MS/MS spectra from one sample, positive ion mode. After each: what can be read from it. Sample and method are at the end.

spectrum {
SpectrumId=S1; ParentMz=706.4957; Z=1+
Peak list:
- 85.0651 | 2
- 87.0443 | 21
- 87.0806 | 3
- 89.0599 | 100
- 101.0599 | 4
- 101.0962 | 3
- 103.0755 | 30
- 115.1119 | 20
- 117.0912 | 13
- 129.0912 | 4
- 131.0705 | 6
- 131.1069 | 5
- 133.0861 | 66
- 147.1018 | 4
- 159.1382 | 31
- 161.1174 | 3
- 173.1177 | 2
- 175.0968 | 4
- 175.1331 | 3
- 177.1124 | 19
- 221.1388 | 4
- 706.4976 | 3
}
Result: Tentative composition C33H72NO14+. tR 8.2 min.
Fragment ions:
- 87.0443 C4H7O2+
- 89.0599 C4H9O2+
- 103.0755 C5H11O2+
- 115.1119 C7H15O+
- 117.0912 C6H13O2+
- 129.0912 C7H13O2+
- 131.0705 C6H11O3+
- 131.1069 C7H15O2+
- 159.1382 C9H19O2+
- 175.0968 C8H15O4+
- 177.1124 C8H17O4+
- 221.1388 C10H21O5+
- 706.4976 C33H72NO14+ (precursor)

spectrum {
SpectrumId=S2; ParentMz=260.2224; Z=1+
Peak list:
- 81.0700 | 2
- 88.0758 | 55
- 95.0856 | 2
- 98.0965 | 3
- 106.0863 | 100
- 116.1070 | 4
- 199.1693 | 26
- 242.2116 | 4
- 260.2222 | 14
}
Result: Likely N,N-bis(2-hydroxyethyl)decanamide, CCCCCCCCCC(=O)N(CCO)CCO (C14H29NO3, [M+H]+). Likely class: Fatty Acyls. tR 8.3 min.
Fragment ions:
- 88.0758 C4H10NO+
- 106.0863 C4H12NO2+
- 116.1070 C6H14NO+
- 199.1693 C12H23O2+ (loss of C2H7NO)
- 242.2116 C14H28NO2+ (loss of H2O)
- 260.2222 C14H30NO3+ (precursor)
Candidates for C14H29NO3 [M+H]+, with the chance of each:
- N,N-bis(2-hydroxyethyl)decanamide, CCCCCCCCCC(=O)N(CCO)CCO: 0.77
- not listed: 0.23

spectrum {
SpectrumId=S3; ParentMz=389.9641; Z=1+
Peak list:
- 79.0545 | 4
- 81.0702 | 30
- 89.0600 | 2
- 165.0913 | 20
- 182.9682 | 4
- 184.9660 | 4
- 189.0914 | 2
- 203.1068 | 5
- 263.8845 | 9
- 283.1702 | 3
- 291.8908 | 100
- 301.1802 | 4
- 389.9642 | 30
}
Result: Fragments with one fitting formula: 165.0913 C10H13O2+, 81.0702 C6H9+. Candidate ion formulas, none certain: C16H10BrClN3O2+, score 0.37; C13H13BrNO6S+, score 0.19. tR 8.3 min.

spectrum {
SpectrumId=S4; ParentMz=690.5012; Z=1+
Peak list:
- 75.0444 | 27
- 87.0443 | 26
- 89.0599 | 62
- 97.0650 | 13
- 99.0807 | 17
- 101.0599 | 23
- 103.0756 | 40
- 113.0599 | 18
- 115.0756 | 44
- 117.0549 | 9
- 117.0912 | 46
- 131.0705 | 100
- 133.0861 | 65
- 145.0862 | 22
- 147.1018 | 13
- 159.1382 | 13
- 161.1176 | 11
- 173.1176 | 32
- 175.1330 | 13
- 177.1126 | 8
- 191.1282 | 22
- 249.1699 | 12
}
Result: Likely formula C33H68O13 ([M+NH4]+, ion C33H72NO13+). tR 8.3 min.
Fragment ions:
- 75.0444 C3H7O2+
- 87.0443 C4H7O2+
- 89.0599 C4H9O2+
- 97.0650 C6H9O+
- 99.0807 C6H11O+
- 101.0599 C5H9O2+
- 103.0756 C5H11O2+
- 113.0599 C6H9O2+
- 115.0756 C6H11O2+
- 117.0549 C5H9O3+
- 117.0912 C6H13O2+
- 131.0705 C6H11O3+
- 145.0862 C7H13O3+
- 147.1018 C7H15O3+
- 159.1382 C9H19O2+
- 161.1176 C8H17O3+
- 173.1176 C9H17O3+
- 175.1330 C9H19O3+
- 177.1126 C8H17O4+
- 191.1282 C9H19O4+
- 249.1699 C12H25O5+

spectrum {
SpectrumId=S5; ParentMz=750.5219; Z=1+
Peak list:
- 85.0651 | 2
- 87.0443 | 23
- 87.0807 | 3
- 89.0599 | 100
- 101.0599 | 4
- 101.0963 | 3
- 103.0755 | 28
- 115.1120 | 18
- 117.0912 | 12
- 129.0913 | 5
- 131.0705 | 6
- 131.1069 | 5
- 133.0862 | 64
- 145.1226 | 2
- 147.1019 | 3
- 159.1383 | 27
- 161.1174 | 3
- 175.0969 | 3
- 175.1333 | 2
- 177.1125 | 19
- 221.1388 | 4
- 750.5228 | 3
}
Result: Fragments with one fitting formula: 159.1383 C9H19O2+, 131.1069 C7H15O2+, 131.0705 C6H11O3+, 117.0912 C6H13O2+, 115.1120 C7H15O+, 103.0755 C5H11O2+, 89.0599 C4H9O2+, 87.0443 C4H7O2+. Commonly read as 89.0599 (polyethylene glycol unit), though other structures fit. tR 8.3 min.

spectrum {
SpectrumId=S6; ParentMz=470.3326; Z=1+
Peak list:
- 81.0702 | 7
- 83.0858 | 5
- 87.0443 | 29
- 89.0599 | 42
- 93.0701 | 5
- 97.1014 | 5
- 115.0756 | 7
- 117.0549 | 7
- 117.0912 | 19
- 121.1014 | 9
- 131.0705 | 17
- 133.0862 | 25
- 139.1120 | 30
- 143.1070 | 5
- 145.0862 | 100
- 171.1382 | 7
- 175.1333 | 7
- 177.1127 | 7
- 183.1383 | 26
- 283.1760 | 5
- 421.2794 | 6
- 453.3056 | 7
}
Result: Likely formula C22H44O9 ([M+NH4]+, ion C22H48NO9+). A better scan would help confirm this. tR 8.3 min.
Fragment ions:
- 81.0702 C6H9+
- 83.0858 C6H11+
- 87.0443 C4H7O2+
- 89.0599 C4H9O2+
- 93.0701 C7H9+
- 97.1014 C7H13+
- 115.0756 C6H11O2+
- 117.0549 C5H9O3+
- 117.0912 C6H13O2+
- 121.1014 C9H13+
- 131.0705 C6H11O3+
- 139.1120 C9H15O+
- 143.1070 C8H15O2+
- 145.0862 C7H13O3+
- 171.1382 C10H19O2+
- 175.1333 C9H19O3+
- 177.1127 C8H17O4+
- 183.1383 C11H19O2+
- 283.1760 C12H27O7+
- 421.2794 C21H41O8+ (loss of CH7NO)
- 453.3056 C22H45O9+ (loss of NH3)

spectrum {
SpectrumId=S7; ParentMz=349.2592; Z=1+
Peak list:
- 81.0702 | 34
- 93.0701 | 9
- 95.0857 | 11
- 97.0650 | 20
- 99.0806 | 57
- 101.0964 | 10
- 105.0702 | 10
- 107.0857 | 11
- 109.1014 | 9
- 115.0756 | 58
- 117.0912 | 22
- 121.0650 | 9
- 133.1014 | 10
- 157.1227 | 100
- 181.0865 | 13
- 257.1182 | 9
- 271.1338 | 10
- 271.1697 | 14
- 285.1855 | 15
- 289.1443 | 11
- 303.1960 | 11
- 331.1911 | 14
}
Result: Candidate ion formulas, none certain: C18H37O6+, score 0.52. If right, neutral C18H36O6, [M+H]+. If C18H37O6+: fragments: 181.0865 C10H13O3+, 157.1227 C9H17O2+, 121.0650 C8H9O+, 117.0912 C6H13O2+, 115.0756 C6H11O2+, 109.1014 C8H13+, 107.0857 C8H11+, 105.0702 C8H9+, 101.0964 C6H13O+, 99.0806 C6H11O+, 97.0650 C6H9O+, 95.0857 C7H11+, 93.0701 C7H9+, 81.0702 C6H9+. tR 8.3 min.

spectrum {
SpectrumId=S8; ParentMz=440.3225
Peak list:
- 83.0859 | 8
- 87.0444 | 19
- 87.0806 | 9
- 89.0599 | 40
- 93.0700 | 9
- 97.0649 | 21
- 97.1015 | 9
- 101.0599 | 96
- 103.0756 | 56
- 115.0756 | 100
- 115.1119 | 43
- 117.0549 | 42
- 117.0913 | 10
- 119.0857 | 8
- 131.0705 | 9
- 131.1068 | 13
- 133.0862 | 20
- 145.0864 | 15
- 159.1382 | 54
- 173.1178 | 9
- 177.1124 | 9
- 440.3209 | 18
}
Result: Candidate ion formulas, none certain: C21H46NO8+, score 0.66. If right, neutral C21H42O8, [M+NH4]+. If C21H46NO8+: assigned ions: 177.1124 C8H17O4+, 173.1178 C9H17O3+, 159.1382 C9H19O2+, 145.0864 C7H13O3+, 131.1068 C7H15O2+, 131.0705 C6H11O3+, 119.0857 C9H11+, 117.0913 C6H13O2+, 117.0549 C5H9O3+, 115.1119 C7H15O+, 115.0756 C6H11O2+, 103.0756 C5H11O2+, 101.0599 C5H9O2+, 97.1015 C7H13+, 97.0649 C6H9O+, 93.0700 C7H9+, 89.0599 C4H9O2+, 87.0806 C5H11O+, 87.0444 C4H7O2+, 83.0859 C6H11+. tR 8.4 min.

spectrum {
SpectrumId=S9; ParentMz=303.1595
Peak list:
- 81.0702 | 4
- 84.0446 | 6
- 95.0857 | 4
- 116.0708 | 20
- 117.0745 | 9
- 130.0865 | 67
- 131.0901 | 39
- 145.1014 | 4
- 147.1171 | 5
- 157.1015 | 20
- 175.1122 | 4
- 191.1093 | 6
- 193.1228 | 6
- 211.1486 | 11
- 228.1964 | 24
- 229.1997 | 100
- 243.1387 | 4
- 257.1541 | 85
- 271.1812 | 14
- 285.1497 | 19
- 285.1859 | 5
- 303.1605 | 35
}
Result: Likely formula C18H22O4 ([M+H]+, ion C18H23O4+). tR 8.4 min.

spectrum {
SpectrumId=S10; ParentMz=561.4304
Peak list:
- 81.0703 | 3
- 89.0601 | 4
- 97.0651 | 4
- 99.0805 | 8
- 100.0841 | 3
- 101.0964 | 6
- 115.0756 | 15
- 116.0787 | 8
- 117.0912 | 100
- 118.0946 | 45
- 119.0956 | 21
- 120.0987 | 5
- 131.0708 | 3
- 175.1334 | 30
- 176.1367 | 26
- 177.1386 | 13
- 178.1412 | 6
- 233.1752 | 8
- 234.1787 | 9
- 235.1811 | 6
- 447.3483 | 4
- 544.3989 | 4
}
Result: Fragments with one fitting formula: 117.0912 C6H13O2+, 115.0756 C6H11O2+, 101.0964 C6H13O+, 99.0805 C6H11O+. tR 8.4 min.

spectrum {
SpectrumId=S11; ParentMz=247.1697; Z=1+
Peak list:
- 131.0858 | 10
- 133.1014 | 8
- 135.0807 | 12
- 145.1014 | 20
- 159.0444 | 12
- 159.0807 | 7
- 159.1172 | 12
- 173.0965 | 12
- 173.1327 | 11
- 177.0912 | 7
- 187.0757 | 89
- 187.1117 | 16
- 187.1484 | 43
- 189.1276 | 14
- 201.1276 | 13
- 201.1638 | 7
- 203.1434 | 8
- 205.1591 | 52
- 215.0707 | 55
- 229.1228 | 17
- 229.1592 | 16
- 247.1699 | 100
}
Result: Composition C16H23O2+; not identified further. tR 8.4 min.
Fragment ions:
- 131.0858 C10H11+
- 135.0807 C9H11O+
- 145.1014 C11H13+
- 159.0807 C11H11O+ (loss of C5H12O)
- 159.1172 C12H15+ (loss of C4H8O2)
- 173.0965 C12H13O+ (loss of C4H10O)
- 173.1327 C13H17+ (loss of C3H6O2)
- 177.0912 C11H13O2+ (loss of C5H10)
- 187.1117 C13H15O+ (loss of C3H8O)
- 187.1484 C14H19+ (loss of C2H4O2)
- 189.1276 C13H17O+ (loss of C3H6O)
- 201.1276 C14H17O+ (loss of C2H6O)
- 201.1638 C15H21+ (loss of CH2O2)
- 203.1434 C14H19O+ (loss of C2H4O)
- 205.1591 C14H21O+ (loss of C2H2O)
- 229.1592 C16H21O+ (loss of H2O)
- 247.1699 C16H23O2+ (precursor)

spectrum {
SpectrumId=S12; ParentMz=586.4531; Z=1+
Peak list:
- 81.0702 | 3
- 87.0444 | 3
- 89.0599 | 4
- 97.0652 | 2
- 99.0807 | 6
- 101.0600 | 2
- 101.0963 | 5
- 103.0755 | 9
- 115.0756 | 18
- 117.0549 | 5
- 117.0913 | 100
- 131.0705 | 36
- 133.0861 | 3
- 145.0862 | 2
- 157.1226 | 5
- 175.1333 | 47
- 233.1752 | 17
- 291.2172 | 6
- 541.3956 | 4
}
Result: Likely formula C29H60O10 ([M+NH4]+, ion C29H64NO10+). Likely class: Organooxygen compounds. tR 8.4 min.
Fragment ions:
- 99.0807 C6H11O+
- 101.0963 C6H13O+
- 103.0755 C5H11O2+
- 115.0756 C6H11O2+
- 117.0549 C5H9O3+
- 117.0913 C6H13O2+
- 131.0705 C6H11O3+
- 157.1226 C9H17O2+
- 175.1333 C9H19O3+
- 233.1752 C12H25O4+
- 291.2172 C15H31O5+
Candidates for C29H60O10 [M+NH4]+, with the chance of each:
- CCOCC(C)OCC(C)OCC(C)OCC(C)OCC(C)OCC(C)OCC(C)OCC(C)OCC(C)O: 0.35
- CCOC(C)COC(C)COC(C)COC(C)COC(C)COC(C)COC(C)COC(C)COC(C)CO: 0.27
- not listed: 0.38

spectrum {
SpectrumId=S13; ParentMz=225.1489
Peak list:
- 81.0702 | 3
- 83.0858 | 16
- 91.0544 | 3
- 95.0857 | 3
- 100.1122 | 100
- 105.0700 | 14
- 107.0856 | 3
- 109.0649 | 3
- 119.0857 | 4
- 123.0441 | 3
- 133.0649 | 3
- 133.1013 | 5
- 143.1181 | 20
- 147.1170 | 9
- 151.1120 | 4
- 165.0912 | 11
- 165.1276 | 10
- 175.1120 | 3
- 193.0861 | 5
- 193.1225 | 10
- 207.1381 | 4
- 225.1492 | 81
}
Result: Likely formula C13H20O3 ([M+H]+, ion C13H21O3+). tR 8.5 min.

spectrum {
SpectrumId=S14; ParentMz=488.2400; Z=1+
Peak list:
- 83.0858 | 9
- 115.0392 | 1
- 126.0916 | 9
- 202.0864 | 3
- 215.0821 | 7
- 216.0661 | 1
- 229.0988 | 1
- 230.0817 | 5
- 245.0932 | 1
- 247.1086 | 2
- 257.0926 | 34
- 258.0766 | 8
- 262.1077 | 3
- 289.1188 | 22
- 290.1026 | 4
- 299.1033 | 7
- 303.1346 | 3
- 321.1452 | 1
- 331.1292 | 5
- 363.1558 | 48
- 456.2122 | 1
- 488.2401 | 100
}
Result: Candidate ion formulas, none certain: C25H34N3O7+, score 0.50. If right, neutral C25H33N3O7, [M+H]+. If C25H34N3O7+: assigned ions: 363.1558 C18H23N2O6+, 331.1292 C17H19N2O5+, 303.1346 C16H19N2O4+, 299.1033 C16H15N2O4+, 290.1026 C15H16NO5+, 289.1188 C15H17N2O4+, 262.1077 C14H16NO4+, 258.0766 C14H12NO4+, 257.0926 C14H13N2O3+, 247.1086 C13H15N2O3+, 230.0817 C13H12NO3+, 215.0821 C12H11N2O2+, 202.0864 C12H12NO2+, 126.0916 C7H12NO+, 83.0858 C6H11+. tR 8.5 min.

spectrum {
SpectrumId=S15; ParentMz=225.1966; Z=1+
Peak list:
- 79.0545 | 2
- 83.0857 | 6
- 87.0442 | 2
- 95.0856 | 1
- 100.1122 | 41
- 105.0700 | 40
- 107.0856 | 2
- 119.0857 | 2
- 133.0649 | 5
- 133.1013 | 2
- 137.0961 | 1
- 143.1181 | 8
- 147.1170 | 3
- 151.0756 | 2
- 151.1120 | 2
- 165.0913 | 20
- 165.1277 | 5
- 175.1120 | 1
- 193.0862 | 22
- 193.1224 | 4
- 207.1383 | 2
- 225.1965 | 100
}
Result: Tentatively Dicyclohexylurea, O=C(NC1CCCCC1)NC1CCCCC1 (C13H24N2O, [M+H]+). A better scan would help confirm this. tR 8.5 min.
Fragment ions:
- 83.0857 C6H11+
- 100.1122 C6H14N+
- 105.0700 C8H9+
- 107.0856 C8H11+
- 119.0857 C9H11+
- 143.1181 C7H15N2O+ (loss of C6H10)
- 147.1170 C11H15+ (loss of C2H10N2O)
- 151.1120 C10H15O+ (loss of C3H10N2)
- 165.1277 C11H17O+ (loss of C2H8N2)
- 225.1965 C13H25N2O+ (precursor)
Candidates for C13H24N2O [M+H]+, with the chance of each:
- Dicyclohexylurea, O=C(NC1CCCCC1)NC1CCCCC1: 0.66
- not listed: 0.34

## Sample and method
Source given for the study: environmental samples
Instrument: Q Exactive
Material: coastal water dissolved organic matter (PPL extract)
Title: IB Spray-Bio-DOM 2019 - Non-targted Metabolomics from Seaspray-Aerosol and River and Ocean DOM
